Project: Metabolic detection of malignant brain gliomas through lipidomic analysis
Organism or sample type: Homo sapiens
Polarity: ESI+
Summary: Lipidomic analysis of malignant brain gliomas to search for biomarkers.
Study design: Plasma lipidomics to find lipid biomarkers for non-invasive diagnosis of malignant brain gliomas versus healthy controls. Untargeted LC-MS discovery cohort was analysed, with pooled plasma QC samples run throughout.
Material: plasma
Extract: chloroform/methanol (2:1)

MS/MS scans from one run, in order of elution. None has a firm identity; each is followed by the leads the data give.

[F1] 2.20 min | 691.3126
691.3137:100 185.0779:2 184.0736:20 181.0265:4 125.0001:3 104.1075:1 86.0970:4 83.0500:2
Small ions: 104.1075 C5H14NO+, 86.0970 C5H12N+, 83.0500 C5H7O+. No formula scored well. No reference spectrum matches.

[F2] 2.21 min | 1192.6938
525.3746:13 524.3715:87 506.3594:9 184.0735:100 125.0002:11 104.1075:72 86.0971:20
Small ions: 104.1075 C5H14NO+, 86.0971 C5H12N+. No formula scored well. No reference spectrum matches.

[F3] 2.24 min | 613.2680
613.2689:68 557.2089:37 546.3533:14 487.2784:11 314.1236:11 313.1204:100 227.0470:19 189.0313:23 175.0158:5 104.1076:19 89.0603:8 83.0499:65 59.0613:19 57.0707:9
Neutral losses: C4H8 to 557.2089. Small ions: 104.1076 C5H14NO+, 89.0603 C4H9O2+, 59.0613 C2H7N2+, 57.0707 C4H9+. No formula scored well. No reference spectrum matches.

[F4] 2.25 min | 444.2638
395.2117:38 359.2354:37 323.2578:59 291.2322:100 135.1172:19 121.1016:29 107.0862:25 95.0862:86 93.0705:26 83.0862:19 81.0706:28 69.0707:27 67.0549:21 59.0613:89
Small ions: 135.1172 C10H15+, 121.1016 C9H13+, 107.0862 C8H11+, 95.0862 C7H11+, 93.0705 C7H9+, 83.0862 C6H11+, 81.0706 C6H9+, 69.0707 C5H9+, 67.0549 C5H7+, 59.0613 C2H7N2+. Candidate ion formulas, none certain: C28H34N3O2+, score 0.29. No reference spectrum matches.

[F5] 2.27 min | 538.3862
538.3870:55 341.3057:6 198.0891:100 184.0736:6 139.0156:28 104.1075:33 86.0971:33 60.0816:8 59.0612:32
Likely formula C27H56NO7P ([M+H]+, ion C27H57NO7P+). Class: Glycerophospholipids. (p = 0.86).
Possible structures (probability): CCCCCCCCCCCCCCCCOCC(COP(=O)(OC)OCC[N+](C)(C)C)OC(C)=O as [M]+ (0.12); CCCCCCCCCCCCCCCCCC(=O)OCC(O)COP(=O)([O-])OCCC[N+](C)(C)C as [M+H]+ (0.05); CCCCCCCCCCCCCCCCCC(=O)OCC(COP(=O)(O)OCC[N+](C)(C)C)OC as [M+H]+ (0.03); other (0.80)
Fragment ions: 538.3870 precursor; 341.3057 C21H41O3+ loss of C6H16NO4P; 198.0891 C6H17NO4P+; 139.0156 C3H8O4P+; 104.1075 C5H14NO+; 86.0971 C5H12N+; 60.0816 C3H10N+

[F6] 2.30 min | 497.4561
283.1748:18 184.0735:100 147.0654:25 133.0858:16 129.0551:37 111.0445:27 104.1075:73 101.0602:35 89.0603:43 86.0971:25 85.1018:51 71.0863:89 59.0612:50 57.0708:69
Small ions: 104.1075 C5H14NO+, 89.0603 C4H9O2+, 86.0971 C5H12N+, 85.1018 C6H13+, 71.0863 C5H11+, 59.0612 C2H7N2+, 57.0708 C4H9+. No formula scored well. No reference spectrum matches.

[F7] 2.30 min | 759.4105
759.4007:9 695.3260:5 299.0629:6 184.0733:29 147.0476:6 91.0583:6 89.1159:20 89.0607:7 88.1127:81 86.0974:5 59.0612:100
Best ion formula, uncertain: C38H63O15+. This spectrum alone may not be enough to confirm it. Much of the strong signal is not assigned to this ion.

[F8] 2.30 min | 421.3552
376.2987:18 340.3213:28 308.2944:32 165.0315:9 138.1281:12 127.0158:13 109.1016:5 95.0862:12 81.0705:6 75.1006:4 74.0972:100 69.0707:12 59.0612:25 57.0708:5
Neutral losses: C2H7N to 376.2987. Small ions: 138.1281 C9H16N+, 109.1016 C8H13+, 95.0862 C7H11+, 81.0705 C6H9+, 74.0972 C4H12N+, 69.0707 C5H9+, 59.0612 C2H7N2+. No formula scored well. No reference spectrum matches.
